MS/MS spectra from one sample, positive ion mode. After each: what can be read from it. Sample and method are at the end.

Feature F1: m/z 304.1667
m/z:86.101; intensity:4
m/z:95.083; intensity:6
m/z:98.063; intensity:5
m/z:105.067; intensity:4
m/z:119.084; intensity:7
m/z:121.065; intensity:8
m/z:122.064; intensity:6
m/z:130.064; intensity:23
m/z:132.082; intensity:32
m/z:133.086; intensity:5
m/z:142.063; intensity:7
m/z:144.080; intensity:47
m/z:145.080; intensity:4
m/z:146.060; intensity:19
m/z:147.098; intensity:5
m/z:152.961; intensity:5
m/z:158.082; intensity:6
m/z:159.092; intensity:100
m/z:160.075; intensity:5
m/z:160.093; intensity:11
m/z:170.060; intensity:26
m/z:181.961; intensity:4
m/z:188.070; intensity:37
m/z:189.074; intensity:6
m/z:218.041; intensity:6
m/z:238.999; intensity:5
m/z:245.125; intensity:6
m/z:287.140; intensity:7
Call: [M+H]+ of C16H21N3O3; a weak lead is tryptophylvaline, CC(C)C(NC(=O)C(N)Cc1c[nH]c2ccccc12)C(=O)O or something close to it. Class: Carboxylic acids and derivatives. Estimated probability 0.69. Elutes at 3.1 min.
Peak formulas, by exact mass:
287.140 C16H19N2O3+ (NH3 lost)
245.125 C14H17N2O2+ (C2H5NO lost)
188.070 C11H10NO2+ (C5H12N2O lost)
170.060 C11H8NO+ (C5H14N2O2 lost)
160.075 C10H10NO+ (C6H12N2O2 lost)
159.092 C10H11N2+ (C6H11NO3 lost)
158.082 C7H12NO3+ (C9H10N2 lost)
146.060 C9H8NO+ (C7H14N2O2 lost)
144.080 C10H10N+ (C6H12N2O3 lost)
142.063 C10H8N+ (C6H14N2O3 lost)
132.082 C9H10N+ (C7H12N2O3 lost)
130.064 C9H8N+ (C7H14N2O3 lost)
121.065 C8H9O+ (C8H13N3O2 lost)
119.084 C9H11+ (C7H11N3O3 lost)
105.067 C3H9N2O2+ (C13H13NO lost)
Candidates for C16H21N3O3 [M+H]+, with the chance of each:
0.69 tryptophylvaline, CC(C)C(NC(=O)C(N)Cc1c[nH]c2ccccc12)C(=O)O
0.31 other

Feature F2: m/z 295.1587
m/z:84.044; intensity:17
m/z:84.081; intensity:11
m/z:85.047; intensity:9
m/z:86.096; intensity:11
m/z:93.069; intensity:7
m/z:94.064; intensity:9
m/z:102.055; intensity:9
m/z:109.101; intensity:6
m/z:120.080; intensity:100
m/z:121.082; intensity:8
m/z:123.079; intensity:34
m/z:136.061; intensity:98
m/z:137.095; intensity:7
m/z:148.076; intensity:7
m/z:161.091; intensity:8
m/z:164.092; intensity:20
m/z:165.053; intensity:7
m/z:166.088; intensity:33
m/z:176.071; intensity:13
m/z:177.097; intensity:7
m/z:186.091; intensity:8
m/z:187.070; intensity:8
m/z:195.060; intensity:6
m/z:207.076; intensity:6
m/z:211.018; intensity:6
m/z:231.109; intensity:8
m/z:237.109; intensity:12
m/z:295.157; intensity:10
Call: Fragments with one fitting formula: 102.055 C4H8NO2+, 86.096 C5H12N+, 84.081 C5H10N+. Elutes at 1.1 min.

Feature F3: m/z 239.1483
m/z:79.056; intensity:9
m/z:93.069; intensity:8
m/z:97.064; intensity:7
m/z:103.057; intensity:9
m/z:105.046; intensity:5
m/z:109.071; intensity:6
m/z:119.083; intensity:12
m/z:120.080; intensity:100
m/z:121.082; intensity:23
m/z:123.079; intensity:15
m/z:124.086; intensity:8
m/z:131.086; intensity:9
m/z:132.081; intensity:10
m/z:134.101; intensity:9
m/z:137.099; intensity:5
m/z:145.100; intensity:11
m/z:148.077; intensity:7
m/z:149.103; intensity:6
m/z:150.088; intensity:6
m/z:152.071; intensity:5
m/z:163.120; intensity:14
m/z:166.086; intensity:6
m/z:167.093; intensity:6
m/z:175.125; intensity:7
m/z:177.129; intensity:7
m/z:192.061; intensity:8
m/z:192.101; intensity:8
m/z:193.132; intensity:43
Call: Possibly a dimer of the ion at 120.080. Fragments with one fitting formula: 79.056 C6H7+. Elutes at 1.0 min.

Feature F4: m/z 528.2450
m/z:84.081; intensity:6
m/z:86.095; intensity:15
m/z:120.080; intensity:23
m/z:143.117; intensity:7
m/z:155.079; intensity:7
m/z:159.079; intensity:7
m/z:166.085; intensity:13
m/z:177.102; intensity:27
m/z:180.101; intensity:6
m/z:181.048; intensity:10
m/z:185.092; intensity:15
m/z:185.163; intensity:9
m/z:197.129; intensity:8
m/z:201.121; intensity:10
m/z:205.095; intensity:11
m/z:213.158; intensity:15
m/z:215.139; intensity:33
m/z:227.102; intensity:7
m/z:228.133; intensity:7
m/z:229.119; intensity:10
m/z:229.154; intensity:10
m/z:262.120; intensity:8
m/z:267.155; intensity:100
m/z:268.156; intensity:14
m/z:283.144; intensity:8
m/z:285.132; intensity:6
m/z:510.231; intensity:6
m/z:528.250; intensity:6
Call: Fragments with one fitting formula: 86.095 C5H12N+, 84.081 C5H10N+. Elutes at 4.0 min.

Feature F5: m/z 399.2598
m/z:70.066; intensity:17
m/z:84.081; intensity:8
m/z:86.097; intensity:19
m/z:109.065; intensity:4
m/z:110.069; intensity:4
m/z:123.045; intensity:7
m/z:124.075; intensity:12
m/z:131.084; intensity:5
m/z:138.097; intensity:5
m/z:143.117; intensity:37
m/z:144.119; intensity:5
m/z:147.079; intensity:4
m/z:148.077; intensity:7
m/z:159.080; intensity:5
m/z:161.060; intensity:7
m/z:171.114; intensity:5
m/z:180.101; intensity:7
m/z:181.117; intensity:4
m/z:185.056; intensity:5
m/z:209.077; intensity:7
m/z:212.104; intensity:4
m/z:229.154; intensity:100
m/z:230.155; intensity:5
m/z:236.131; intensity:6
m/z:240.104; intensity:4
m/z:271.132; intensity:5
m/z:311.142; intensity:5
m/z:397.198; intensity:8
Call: Likely formula C19H34N4O5 ([M+H]+, ion C19H35N4O5+). Estimated probability 0.77. Elutes at 3.9 min.
Peak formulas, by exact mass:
229.154 C11H21N2O3+ (C8H14N2O2 lost)
212.104 C9H14N3O3+ (C10H21NO2 lost)
185.056 C7H9N2O4+
181.117 C6H17N2O4+
180.101 C10H14NO2+
171.114 C8H15N2O2+
161.060 C10H9O2+
159.080 C11H11O+
148.077 C9H10NO+
147.079 C10H11O+
143.117 C7H15N2O+
131.084 C10H11+
124.075 C7H10NO+
109.065 C7H9O+
86.097 C5H12N+
84.081 C5H10N+
70.066 C4H8N+
Candidates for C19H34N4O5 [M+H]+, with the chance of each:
0.16 CCC(C)C(NC(=O)C1CCCN1C(=O)C(NC(=O)C(C)N)C(C)C)C(=O)O
0.84 other

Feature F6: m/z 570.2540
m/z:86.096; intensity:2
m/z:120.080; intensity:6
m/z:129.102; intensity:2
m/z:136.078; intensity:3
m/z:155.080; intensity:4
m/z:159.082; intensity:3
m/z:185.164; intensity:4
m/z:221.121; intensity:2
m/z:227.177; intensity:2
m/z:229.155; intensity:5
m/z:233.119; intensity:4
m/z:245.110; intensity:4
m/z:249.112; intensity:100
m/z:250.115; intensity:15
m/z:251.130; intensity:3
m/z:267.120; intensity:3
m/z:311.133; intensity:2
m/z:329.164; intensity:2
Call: Likely formula C27H36O12 ([M+NH4]+, ion C27H40NO12+). Estimated probability 0.94. Elutes at 3.9 min.
Peak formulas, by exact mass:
249.112 C14H17O4+
Candidates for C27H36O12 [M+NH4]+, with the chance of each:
0.30 Lyoniside, COc1cc(C2c3c(cc(OC)c(O)c3OC)CC(CO)C2COC2OCC(O)C(O)C2O)cc(OC)c1O
0.70 other

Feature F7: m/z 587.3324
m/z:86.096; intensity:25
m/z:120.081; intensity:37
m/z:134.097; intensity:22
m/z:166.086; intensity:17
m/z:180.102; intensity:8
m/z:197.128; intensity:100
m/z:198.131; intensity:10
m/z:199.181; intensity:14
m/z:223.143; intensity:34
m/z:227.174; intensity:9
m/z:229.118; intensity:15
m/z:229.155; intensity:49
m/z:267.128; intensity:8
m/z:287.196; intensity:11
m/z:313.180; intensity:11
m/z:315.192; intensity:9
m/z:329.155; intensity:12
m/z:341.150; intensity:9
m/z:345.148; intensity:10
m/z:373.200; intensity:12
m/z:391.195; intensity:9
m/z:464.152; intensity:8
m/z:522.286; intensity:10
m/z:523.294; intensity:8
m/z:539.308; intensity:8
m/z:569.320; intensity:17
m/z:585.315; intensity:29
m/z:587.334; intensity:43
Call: Tentative formulas, best first: C32H47N2O8+ 0.61. The first would be C32H46N2O8 as [M+H]+. Assuming C32H47N2O8+: assigned ions: 569.320 C32H45N2O7+, 539.308 C31H43N2O6+, 522.286 C31H40NO6+, 345.148 C18H21N2O5+, 341.150 C19H21N2O4+, 313.180 C20H25O3+, 287.196 C14H27N2O4+, 229.155 C11H21N2O3+, 229.118 C10H17N2O4+, 227.174 C12H23N2O2+, 223.143 C12H19N2O2+, 199.181 C11H23N2O+, 197.128 C10H17N2O2+, 180.102 C10H14NO2+, 166.086 C9H12NO2+, 134.097 C9H12N+, 120.081 C8H10N+, 86.096 C5H12N+. Neutral losses: H2O to 569.320. Elutes at 4.0 min.

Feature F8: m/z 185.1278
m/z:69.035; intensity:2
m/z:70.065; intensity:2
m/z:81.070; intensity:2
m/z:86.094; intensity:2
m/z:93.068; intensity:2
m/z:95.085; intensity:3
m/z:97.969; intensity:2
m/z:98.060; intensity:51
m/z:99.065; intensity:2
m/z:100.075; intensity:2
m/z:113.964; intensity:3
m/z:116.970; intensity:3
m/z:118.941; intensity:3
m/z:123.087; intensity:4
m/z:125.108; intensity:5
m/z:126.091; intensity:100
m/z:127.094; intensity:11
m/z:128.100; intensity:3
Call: [M+H]+ of C9H16N2O2, probably N-[3-(2-oxopyrrolidin-1-yl)propyl]acetamide, CC(=O)NCCCN1CCCC1=O. Class: Pyrrolidines. Estimated probability 0.75. Elutes at 0.8 min.
Peak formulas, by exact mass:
126.091 C7H12NO+ (*CCCN1CCCC1=O)
125.108 C7H13N2+ (C2H4O2 lost)
98.060 C5H8NO+ (C4H9NO lost)
Candidates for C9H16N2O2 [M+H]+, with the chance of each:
0.75 N-[3-(2-oxopyrrolidin-1-yl)propyl]acetamide, CC(=O)NCCCN1CCCC1=O
0.25 other

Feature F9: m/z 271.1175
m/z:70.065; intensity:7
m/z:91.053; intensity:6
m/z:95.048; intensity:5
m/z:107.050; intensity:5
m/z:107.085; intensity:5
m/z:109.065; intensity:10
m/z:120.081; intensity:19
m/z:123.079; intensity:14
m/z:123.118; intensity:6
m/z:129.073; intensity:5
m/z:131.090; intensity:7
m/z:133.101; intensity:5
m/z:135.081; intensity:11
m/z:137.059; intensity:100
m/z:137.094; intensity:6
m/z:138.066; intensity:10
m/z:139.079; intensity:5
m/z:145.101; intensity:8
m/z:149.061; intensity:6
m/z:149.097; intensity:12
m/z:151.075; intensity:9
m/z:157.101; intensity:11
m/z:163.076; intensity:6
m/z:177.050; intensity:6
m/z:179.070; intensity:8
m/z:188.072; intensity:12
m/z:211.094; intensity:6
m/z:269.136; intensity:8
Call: Tentative formulas, best first: C14H15N4O2+ 0.11. Neutral losses: C6H10O5 to 109.065. Fragments with one fitting formula: 123.118 C9H15+, 70.065 C4H8N+. Elutes at 3.4 min.

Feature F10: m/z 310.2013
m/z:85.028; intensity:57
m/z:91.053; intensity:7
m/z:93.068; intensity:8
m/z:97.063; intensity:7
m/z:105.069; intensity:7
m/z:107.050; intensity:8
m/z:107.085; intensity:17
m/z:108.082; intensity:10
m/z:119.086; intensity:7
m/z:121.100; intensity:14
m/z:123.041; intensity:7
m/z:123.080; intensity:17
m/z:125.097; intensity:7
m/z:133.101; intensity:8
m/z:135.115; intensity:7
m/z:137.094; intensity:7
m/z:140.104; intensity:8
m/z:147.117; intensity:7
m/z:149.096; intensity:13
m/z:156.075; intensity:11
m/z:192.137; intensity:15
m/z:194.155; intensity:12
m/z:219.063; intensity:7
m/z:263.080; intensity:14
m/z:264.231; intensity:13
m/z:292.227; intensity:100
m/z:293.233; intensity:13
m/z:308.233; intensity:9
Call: Composition C17H28NO4+; not identified further. Elutes at 4.5 min.

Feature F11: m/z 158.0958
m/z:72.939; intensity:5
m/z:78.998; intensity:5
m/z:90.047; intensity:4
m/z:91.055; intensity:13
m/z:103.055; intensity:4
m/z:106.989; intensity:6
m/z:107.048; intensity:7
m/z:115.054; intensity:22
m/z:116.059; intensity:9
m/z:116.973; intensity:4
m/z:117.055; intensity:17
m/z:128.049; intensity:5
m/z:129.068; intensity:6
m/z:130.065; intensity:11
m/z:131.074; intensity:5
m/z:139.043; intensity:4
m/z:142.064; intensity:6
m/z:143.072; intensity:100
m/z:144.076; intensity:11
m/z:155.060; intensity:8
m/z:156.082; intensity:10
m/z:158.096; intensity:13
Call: Likely formula C11H11N ([M+H]+, ion C11H12N+). Estimated probability 0.77. Elutes at 2.1 min.
Peak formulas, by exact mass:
158.096 C11H12N+ precursor
142.064 C10H8N+ (CH4 lost)
130.065 C9H8N+ (C2H4 lost)
129.068 C10H9+ (CH3N lost)
128.049 C9H6N+ (C2H6 lost)
115.054 C9H7+ (C2H5N lost)
103.055 C8H7+ (C3H5N lost)
91.055 C7H7+ (C4H5N lost)

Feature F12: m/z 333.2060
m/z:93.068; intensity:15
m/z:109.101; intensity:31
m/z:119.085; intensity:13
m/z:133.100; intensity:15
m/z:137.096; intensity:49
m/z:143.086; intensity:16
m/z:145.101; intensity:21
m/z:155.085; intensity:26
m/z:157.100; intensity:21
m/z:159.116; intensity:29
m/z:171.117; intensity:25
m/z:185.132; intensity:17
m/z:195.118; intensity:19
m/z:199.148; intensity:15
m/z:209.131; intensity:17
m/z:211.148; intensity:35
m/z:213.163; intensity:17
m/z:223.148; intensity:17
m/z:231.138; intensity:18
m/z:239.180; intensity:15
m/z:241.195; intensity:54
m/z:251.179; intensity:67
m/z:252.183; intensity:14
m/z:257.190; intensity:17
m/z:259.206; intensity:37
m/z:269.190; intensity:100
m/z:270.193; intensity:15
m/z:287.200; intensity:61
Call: Composition C20H29O4+; not identified further. A better scan would help confirm this. Estimated probability 0.97. Elutes at 4.1 min.
Peak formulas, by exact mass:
287.200 C19H27O2+ (CH2O2 lost)
269.190 C19H25O+ (CH2O2 + H2O lost)
259.206 C18H27O+ (C2H2O3 lost)
257.190 C18H25O+ (C2H4O3 lost)
251.179 C19H23+ (CH6O4 lost)
241.195 C18H25+ (C2H4O4 lost)
239.180 C18H23+ (C2H6O4 lost)
231.138 C15H19O2+ (C5H10O2 lost)
223.148 C17H19+ (C3H10O4 lost)
213.163 C16H21+ (C4H8O4 lost)
211.148 C16H19+ (C4H10O4 lost)
199.148 C15H19+ (C5H10O4 lost)
185.132 C14H17+ (C6H12O4 lost)
171.117 C13H15+ (C7H14O4 lost)
159.116 C12H15+ (C8H14O4 lost)
157.100 C12H13+ (C8H16O4 lost)
155.085 C12H11+ (C8H18O4 lost)
145.101 C11H13+ (C9H16O4 lost)
143.086 C11H11+ (C9H18O4 lost)
137.096 C9H13O+ (C11H16O3 lost)
133.100 C10H13+
119.085 C9H11+
109.101 C8H13+
93.068 C7H9+

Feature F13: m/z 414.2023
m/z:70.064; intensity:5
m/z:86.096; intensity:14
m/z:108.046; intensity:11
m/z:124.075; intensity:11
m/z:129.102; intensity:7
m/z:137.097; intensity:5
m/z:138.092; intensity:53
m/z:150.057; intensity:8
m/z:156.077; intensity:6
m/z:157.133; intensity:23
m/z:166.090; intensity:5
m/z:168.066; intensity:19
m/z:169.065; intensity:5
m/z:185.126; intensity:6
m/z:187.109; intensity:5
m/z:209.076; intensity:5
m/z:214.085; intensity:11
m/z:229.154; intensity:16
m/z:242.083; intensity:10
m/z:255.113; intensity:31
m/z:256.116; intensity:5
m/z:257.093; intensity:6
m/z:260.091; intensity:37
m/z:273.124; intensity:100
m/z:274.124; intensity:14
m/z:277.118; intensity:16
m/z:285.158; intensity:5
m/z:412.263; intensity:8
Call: Tentative formulas, best first: C22H28N3O5+ 0.23. Fragments with one fitting formula: 86.096 C5H12N+. Elutes at 3.9 min.

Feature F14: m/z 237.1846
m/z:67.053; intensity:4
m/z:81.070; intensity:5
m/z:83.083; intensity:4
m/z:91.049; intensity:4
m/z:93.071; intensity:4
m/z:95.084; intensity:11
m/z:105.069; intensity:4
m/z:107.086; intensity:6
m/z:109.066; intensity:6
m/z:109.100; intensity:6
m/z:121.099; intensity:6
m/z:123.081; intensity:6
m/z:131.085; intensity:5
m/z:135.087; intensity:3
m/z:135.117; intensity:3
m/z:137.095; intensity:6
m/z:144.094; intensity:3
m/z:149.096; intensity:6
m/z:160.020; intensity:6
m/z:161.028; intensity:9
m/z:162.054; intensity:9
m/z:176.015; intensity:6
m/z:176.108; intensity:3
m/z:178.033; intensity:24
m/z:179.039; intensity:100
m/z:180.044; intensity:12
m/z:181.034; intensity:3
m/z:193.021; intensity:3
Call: Tentative composition C15H25O2+. Some main peaks are unassigned, so the spectrum may be mixed. Elutes at 4.0 min.

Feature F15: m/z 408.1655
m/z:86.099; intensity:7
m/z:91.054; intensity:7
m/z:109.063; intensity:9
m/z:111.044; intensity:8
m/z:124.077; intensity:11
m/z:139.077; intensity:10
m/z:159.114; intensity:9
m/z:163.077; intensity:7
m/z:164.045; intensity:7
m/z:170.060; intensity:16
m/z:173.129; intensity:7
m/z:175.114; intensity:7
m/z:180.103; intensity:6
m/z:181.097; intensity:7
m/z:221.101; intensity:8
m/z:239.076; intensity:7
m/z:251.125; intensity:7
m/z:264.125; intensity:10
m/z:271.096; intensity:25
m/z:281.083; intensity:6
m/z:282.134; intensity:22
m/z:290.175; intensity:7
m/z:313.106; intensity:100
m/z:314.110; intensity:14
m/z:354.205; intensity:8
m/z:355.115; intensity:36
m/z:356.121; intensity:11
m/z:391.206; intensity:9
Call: Tentative composition C20H26NO8+. Estimated probability 0.79. Elutes at 4.3 min.
Peak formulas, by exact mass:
355.115 C20H19O6+ (2 H2O + NH3 lost)
313.106 C18H17O5+ (C2H9NO3 lost)
290.175 C17H24NO3+ (C3H2O5 lost)
282.134 C14H20NO5+ (C6H6O3 lost)
281.083 C17H13O4+ (C3H13NO4 lost)
271.096 C16H15O4+ (C4H11NO4 lost)
264.125 C14H18NO4+ (C6H8O4 lost)
251.125 C14H19O4+ (C6H7NO4 lost)
239.076 C8H15O8+ (C12H11N lost)
221.101 C9H17O6+ (C11H9NO2 lost)
180.103 C10H14NO2+
170.060 C11H8NO+
163.077 C10H11O2+
139.077 C8H11O2+
124.077 C7H10NO+
111.044 C6H7O2+
109.063 C7H9O+
91.054 C7H7+

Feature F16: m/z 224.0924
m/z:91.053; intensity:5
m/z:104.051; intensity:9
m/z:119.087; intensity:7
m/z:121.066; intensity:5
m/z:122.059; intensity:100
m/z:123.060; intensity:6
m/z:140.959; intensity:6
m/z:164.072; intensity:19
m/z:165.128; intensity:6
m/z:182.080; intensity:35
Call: Likely formula C11H13NO4 ([M+H]+, ion C11H14NO4+). Estimated probability 0.76. Elutes at 2.9 min.
Peak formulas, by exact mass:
182.080 C9H12NO3+ (C2H2O lost)
164.072 C9H10NO2+ (C2H4O2 lost)
122.059 C7H8NO+ (C4H6O3 lost)
121.066 C8H9O+ (C3H5NO3 lost)
119.087 C9H11+ (C2H3NO4 lost)
91.053 C7H7+ (C4H7NO4 lost)

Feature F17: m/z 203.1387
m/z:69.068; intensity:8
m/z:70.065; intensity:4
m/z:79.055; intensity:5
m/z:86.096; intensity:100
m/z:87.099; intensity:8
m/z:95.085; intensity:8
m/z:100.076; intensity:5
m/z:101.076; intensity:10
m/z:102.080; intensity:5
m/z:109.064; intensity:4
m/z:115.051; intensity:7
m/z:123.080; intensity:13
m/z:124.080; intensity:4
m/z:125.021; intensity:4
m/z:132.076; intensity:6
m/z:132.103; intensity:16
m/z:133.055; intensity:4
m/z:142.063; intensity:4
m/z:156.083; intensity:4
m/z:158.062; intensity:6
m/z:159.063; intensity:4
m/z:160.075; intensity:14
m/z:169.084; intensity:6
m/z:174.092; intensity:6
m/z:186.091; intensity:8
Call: Likely formula C9H18N2O3 ([M+H]+, ion C9H19N2O3+). Class: Carboxylic acids and derivatives. Estimated probability 0.81. Elutes at 0.7 min.
Peak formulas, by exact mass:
132.103 C6H14NO2+ (C3H5NO lost)
115.051 C4H7N2O2+ (C5H12O lost)
109.064 C7H9O+ (C2H10N2O2 lost)
100.076 C5H10NO+ (C4H9NO2 lost)
95.085 C7H11+ (C2H8N2O3 lost)
86.096 C5H12N+ (C4H7NO3 lost)
79.055 C6H7+ (C3H12N2O3 lost)
70.065 C4H8N+ (C5H11NO3 lost)
69.068 C5H9+ (C4H10N2O3 lost)
Candidates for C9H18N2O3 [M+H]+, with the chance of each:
0.15 Ala-Ile, CCC(C)C(NC(=O)C(C)N)C(=O)O
0.13 Leu-ala, CC(C)CC(N)C(=O)NC(C)C(=O)O
0.10 H-Beta-Ala-Leu-OH, CC(C)CC(NC(=O)CCN)C(=O)O
0.04 Ala-Leu, CC(C)CC(NC(=O)C(C)N)C(=O)O
0.58 other

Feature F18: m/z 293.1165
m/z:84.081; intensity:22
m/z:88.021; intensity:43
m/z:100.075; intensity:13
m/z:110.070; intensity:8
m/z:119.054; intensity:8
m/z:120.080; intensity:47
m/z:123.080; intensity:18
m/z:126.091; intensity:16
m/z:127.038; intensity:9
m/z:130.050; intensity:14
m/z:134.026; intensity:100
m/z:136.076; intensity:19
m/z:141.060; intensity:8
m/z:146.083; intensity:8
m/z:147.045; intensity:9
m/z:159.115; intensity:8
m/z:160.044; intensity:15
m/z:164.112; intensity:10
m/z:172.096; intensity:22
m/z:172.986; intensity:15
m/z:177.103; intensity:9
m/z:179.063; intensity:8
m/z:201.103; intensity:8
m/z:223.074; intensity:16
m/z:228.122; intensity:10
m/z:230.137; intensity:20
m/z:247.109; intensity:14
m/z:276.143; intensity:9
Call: Likely formula C11H20N2O5S ([M+H]+, ion C11H21N2O5S+). Class: Carboxylic acids and derivatives. Estimated probability 0.80. Elutes at 0.6 min.
Peak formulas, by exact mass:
247.109 C10H19N2O3S+ (CH2O2 lost)
230.137 C11H20NO4+ (HNOS lost)
228.122 C11H18NO4+ (H3NOS lost)
223.074 C7H15N2O4S+ (C4H6O lost)
201.103 C9H17N2OS+ (C2H4O4 lost)
179.063 C9H11N2S+ (C2H10O5 lost)
177.103 C10H13N2O+ (CH8O4S lost)
172.096 C8H14NO3+ (C3H7NO2S lost)
164.112 C7H18NOS+ (C4H3NO4 lost)
160.044 C6H10NO2S+ (C5H11NO3 lost)
147.045 C9H7O2+ (C2H14N2O3S lost)
146.083 C6H12NO3+ (C5H9NO2S lost)
136.076 C8H10NO+ (C3H11NO4S lost)
134.026 C4H8NO2S+ (C7H13NO3 lost)
130.050 C5H8NO3+ (C6H13NO2S lost)
127.038 C6H7O3+ (C5H14N2O2S lost)
126.091 C7H12NO+ (C4H9NO4S lost)
120.080 C8H10N+ (C3H11NO5S lost)
119.054 C5H11OS+ (C6H10N2O4 lost)
100.075 C5H10NO+ (C6H11NO4S lost)
88.021 C3H6NS+
84.081 C5H10N+

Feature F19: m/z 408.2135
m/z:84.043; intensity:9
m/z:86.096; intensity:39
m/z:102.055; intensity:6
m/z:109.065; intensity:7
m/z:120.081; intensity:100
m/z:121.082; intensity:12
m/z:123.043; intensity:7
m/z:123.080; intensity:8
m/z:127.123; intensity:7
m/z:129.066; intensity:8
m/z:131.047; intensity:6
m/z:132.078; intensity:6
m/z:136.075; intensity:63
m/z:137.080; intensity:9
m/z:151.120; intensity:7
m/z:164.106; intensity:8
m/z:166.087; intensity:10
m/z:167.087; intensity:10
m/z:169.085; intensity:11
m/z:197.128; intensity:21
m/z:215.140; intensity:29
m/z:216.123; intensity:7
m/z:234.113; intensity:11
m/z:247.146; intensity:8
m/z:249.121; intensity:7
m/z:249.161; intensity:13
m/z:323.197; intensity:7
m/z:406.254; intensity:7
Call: Likely formula C20H29N3O6 ([M+H]+, ion C20H30N3O6+). Estimated probability 0.80. Elutes at 3.9 min.
Peak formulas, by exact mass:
323.197 C17H27N2O4+ (C3H3NO2 lost)
234.113 C13H16NO3+ (C7H14N2O3 lost)
216.123 C10H18NO4+ (C10H12N2O2 lost)
215.140 C10H19N2O3+ (C10H11NO3 lost)
197.128 C10H17N2O2+
169.085 C9H13O3+
166.087 C9H12NO2+
164.106 C10H14NO+
136.075 C8H10NO+
132.078 C4H10N3O2+
129.066 C5H9N2O2+
127.123 C7H15N2+
120.081 C8H10N+
109.065 C7H9O+
102.055 C4H8NO2+
86.096 C5H12N+
84.043 C4H6NO+
Candidates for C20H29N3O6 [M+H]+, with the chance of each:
0.34 Glu-Ile-Phe, CCC(C)C(NC(=O)C(N)CCC(=O)O)C(=O)NC(Cc1ccccc1)C(=O)O
0.13 Glu-Leu-Phe, CC(C)CC(NC(=O)C(N)CCC(=O)O)C(=O)NC(Cc1ccccc1)C(=O)O
0.11 Leu-Glu-Phe, CC(C)CC(N)C(=O)NC(CCC(=O)O)C(=O)NC(Cc1ccccc1)C(=O)O
0.03 Ile-Glu-Phe, CCC(C)C(N)C(=O)NC(CCC(=O)O)C(=O)NC(Cc1ccccc1)C(=O)O
0.39 other

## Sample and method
Organism: Homo sapiens
Mass spectrometer: maXis
Study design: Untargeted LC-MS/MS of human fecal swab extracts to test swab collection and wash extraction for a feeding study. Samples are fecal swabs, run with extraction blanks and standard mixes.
Material: feces (swab extract)
Extract: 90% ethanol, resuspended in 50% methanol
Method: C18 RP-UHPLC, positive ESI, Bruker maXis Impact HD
Dataset: feeding study
